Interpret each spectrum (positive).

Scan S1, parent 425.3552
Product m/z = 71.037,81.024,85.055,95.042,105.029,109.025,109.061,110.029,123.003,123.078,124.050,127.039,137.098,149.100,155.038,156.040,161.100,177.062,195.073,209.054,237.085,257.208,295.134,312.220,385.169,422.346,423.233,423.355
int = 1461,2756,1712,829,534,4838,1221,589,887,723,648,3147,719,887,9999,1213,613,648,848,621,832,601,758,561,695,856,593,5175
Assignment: Low-mass fragments fit 127.039 C6H7O3+, 124.050 C5H6N3O+. tR 5.0 min.

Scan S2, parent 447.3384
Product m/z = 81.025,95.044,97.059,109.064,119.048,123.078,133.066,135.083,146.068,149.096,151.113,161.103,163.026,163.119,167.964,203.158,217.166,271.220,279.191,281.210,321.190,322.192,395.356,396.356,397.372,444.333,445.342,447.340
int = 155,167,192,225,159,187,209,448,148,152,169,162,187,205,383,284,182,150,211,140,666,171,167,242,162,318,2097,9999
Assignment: Low-mass fragments fit 149.096 C10H13O+. tR 5.1 min.

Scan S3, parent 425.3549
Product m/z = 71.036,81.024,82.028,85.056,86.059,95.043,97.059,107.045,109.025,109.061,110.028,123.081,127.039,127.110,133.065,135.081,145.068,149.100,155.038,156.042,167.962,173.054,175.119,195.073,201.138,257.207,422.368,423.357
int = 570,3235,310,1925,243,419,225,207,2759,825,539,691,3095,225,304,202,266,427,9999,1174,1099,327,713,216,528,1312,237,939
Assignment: Low-mass fragments fit 127.039 C6H7O3+, 123.081 C8H11O+. tR 5.1 min.

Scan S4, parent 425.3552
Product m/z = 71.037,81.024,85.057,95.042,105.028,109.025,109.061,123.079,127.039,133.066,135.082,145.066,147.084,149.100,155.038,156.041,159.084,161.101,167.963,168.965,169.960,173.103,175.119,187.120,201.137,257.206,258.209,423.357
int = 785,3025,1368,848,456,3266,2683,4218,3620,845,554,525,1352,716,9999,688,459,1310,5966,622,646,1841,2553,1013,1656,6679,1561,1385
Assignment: Low-mass fragments fit 173.103 C6H13N4O2+, 127.039 C6H7O3+. tR 5.1 min.

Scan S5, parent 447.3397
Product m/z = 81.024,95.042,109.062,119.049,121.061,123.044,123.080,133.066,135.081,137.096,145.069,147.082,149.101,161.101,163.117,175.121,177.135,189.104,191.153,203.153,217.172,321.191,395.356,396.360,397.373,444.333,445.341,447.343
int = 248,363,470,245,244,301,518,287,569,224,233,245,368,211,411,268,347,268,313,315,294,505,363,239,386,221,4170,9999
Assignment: Low-mass fragments fit 137.096 C9H13O+, 123.080 C8H11O+. tR 5.1 min.

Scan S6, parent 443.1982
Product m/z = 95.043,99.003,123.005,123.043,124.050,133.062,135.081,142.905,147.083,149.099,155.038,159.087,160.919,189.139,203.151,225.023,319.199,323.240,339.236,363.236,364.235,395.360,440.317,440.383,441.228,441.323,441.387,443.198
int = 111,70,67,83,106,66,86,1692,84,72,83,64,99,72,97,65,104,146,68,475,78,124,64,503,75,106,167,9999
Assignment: Low-mass fragments fit 135.081 C9H11O+, 124.050 C5H6N3O+. tR 5.2 min.

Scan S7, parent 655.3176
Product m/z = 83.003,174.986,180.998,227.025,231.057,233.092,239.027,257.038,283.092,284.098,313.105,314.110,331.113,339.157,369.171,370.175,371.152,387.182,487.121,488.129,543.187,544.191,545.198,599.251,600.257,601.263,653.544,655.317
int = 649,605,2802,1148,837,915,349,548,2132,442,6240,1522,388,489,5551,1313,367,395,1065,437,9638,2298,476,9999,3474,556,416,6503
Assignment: Ranked ion formulas (unconfirmed): C40H44N2NaO5+ (66% of fragment height). tR 5.3 min.

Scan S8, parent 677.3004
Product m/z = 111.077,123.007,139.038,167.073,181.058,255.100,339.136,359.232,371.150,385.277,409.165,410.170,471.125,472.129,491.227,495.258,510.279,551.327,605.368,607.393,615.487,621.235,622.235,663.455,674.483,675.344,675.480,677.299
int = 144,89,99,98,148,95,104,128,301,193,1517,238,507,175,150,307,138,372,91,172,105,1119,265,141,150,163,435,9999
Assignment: Neutral losses: C4H8 to 621.235. tR 5.3 min.

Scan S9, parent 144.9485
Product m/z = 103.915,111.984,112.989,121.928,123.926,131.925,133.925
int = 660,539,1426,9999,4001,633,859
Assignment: Likely inorganic or metal-containing ion. Estimated probability 0.80. tR 5.3 min.

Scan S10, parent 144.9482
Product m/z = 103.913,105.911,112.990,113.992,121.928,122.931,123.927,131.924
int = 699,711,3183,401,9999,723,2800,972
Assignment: Likely inorganic or metal-containing ion. Estimated probability 0.80. tR 5.4 min.

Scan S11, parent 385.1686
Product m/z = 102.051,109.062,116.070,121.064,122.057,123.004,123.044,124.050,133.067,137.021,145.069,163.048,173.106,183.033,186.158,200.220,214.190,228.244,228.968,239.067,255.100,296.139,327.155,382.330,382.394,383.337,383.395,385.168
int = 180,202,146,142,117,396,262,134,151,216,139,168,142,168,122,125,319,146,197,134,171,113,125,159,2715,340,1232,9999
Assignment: Low-mass fragments fit 116.070 C5H10NO2+. tR 5.5 min.

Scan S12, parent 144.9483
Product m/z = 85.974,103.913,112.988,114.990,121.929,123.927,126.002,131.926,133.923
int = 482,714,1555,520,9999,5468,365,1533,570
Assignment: Likely inorganic or metal-containing ion. Estimated probability 0.80. tR 5.5 min.

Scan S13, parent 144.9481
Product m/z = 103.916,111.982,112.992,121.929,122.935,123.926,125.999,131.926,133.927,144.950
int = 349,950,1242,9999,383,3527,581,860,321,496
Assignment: Likely inorganic or metal-containing ion. Estimated probability 0.80. tR 5.6 min.

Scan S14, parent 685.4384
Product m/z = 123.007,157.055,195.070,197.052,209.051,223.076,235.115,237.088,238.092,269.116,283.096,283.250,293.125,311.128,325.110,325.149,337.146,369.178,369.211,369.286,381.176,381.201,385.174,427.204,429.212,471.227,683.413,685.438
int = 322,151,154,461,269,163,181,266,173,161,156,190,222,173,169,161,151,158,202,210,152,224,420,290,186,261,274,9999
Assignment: Ion formula probably C42H63NaO4P+. This ion alone may not settle the call. tR 5.9 min.

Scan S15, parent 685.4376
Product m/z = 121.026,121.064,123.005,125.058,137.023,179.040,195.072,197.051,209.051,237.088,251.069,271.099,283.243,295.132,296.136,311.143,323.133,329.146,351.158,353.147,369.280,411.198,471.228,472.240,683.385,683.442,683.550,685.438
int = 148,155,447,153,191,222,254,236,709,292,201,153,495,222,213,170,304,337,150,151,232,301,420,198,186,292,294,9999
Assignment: Ion formula probably C42H63NaO4P+. This ion alone may not settle the call. tR 5.9 min.

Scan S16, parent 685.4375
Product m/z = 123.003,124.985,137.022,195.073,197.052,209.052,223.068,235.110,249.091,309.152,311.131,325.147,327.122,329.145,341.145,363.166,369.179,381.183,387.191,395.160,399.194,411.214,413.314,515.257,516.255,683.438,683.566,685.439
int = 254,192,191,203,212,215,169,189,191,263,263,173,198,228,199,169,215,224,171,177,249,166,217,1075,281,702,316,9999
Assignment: Ion formula probably C42H63NaO4P+. This ion alone may not settle the call. tR 6.0 min.

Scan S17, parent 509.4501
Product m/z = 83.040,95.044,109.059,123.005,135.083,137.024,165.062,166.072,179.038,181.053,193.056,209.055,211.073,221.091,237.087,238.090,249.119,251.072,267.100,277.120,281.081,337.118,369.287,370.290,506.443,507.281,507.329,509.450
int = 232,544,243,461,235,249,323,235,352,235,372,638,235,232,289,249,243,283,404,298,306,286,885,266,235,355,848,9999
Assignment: Unassigned. tR 6.0 min.

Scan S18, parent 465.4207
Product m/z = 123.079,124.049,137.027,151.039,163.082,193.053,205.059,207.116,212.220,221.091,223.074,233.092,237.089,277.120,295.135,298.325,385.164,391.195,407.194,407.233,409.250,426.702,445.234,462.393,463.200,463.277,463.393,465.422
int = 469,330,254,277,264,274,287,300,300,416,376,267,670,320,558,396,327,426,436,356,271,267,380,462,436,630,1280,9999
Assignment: Low-mass fragments fit 151.039 C8H7O3+. tR 6.2 min.

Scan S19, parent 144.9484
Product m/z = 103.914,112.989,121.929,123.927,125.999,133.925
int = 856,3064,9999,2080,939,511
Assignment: Likely inorganic or metal-containing ion. Estimated probability 0.80. tR 6.4 min.

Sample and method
Organism: Pseudo-nitzschia multistriata
Mass spectrometer: impact HD
This injection: extract: methanol; C18 solid phase extraction; material: culture supernatant (exometabolome)
Data set: Pseudo-nitzschia multistriata
Tags: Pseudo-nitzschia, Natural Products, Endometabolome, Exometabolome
